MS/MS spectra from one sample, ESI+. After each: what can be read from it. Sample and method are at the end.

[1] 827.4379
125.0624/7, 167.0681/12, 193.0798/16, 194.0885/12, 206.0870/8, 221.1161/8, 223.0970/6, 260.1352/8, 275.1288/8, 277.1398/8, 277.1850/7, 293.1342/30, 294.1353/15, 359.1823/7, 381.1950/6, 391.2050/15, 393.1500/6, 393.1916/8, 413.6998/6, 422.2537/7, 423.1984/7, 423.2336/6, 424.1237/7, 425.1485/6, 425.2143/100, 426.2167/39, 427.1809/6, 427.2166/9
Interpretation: Best ion formula, uncertain: C40H68NaO16+. This scan alone may not settle the call. Estimated probability 0.84. RT 173 s.
Assigned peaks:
- 167.0681 C7H12NaO3+
- 221.1161 C13H17O3+
- 277.1398 C14H22NaO4+
- 293.1342 C14H22NaO5+
- 391.2050 C29H27O+
- 393.1500 C18H26NaO8+
- 393.1916 C21H29O7+
- 423.2336 C21H36NaO7+
- 427.1809 C17H31O12+

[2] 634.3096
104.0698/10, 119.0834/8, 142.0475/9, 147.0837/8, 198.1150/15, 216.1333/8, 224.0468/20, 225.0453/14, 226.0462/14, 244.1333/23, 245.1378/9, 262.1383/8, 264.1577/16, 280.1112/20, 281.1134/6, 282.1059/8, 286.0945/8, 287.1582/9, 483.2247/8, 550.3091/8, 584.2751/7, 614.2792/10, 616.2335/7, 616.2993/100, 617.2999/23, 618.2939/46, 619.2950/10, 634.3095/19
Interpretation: Mass differences fit H2O to 616.2993. Low-mass fragments fit 104.0698 C4H10NO2+. RT 185 s.

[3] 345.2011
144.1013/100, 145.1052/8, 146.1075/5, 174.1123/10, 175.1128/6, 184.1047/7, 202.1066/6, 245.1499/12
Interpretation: Candidate ion formulas, none certain: C16H29N2O6+ 0.48. Low-mass fragments fit 174.1123 C8H16NO3+. RT 166 s.

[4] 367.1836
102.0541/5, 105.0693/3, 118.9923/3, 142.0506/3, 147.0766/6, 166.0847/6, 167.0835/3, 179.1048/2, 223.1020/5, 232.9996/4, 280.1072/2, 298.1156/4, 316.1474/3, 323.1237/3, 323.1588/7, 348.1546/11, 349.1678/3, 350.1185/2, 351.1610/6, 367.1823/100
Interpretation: Low-mass fragments fit 105.0693 C8H9+, 102.0541 C4H8NO2+. RT 166 s.

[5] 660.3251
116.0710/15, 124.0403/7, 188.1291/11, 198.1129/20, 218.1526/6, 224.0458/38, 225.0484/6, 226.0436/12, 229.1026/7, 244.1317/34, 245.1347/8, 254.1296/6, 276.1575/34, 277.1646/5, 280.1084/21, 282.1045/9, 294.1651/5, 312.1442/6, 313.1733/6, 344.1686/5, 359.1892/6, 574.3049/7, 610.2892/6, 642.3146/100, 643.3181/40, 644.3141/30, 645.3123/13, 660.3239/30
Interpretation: Candidate ion formulas, none certain: C35H47N3NaO8+ 0.39. Mass differences fit H2O to 642.3146. Low-mass fragments fit 116.0710 C5H10NO2+. RT 189 s.

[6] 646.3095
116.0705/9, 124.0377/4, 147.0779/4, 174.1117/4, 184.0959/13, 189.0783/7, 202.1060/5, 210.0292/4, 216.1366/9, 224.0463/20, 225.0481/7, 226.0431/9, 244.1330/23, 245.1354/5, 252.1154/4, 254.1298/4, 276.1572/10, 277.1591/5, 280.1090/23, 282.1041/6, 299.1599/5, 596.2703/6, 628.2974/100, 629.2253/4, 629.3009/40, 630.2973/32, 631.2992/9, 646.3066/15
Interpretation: Mass differences fit H2O to 628.2974. Low-mass fragments fit 116.0705 C5H10NO2+. RT 182 s.

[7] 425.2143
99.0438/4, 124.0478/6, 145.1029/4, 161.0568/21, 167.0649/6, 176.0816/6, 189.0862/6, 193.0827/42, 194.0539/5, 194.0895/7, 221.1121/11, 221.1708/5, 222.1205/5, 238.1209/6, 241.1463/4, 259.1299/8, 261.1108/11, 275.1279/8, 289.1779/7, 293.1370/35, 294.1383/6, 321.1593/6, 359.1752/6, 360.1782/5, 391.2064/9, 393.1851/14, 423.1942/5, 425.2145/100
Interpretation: Low-mass fragments fit 99.0438 C5H7O2+. RT 172 s.

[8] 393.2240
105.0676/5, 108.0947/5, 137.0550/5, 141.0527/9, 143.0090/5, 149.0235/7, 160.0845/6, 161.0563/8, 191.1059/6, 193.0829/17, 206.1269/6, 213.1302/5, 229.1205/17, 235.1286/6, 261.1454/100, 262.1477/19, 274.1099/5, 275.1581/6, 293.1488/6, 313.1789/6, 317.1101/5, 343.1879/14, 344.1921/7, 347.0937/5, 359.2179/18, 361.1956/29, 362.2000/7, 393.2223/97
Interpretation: Best ion formula, uncertain: C20H34NaO6+. Estimated probability 0.55. RT 182 s.
Assigned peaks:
- 141.0527 C5H10NaO3+
- 149.0235 C8H5O3+
- 161.0563 C8H10NaO2+
- 191.1059 C12H15O2+
- 193.0829 C9H14NaO3+
- 235.1286 C12H20NaO3+ (C8H14O3 lost)
- 261.1454 C14H22NaO3+ (C6H12O3 lost)
- 361.1956 C19H30NaO5+ (CH4O lost)
- 393.2223 precursor

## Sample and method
Source: Alcyonacea (coral)
Mass spectrometer: maXis 4G
Preparation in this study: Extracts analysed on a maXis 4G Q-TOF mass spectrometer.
Material: coral extract
Method: maXis 4G, LC-MS/MS
Title: SIO coral
Keywords: coral
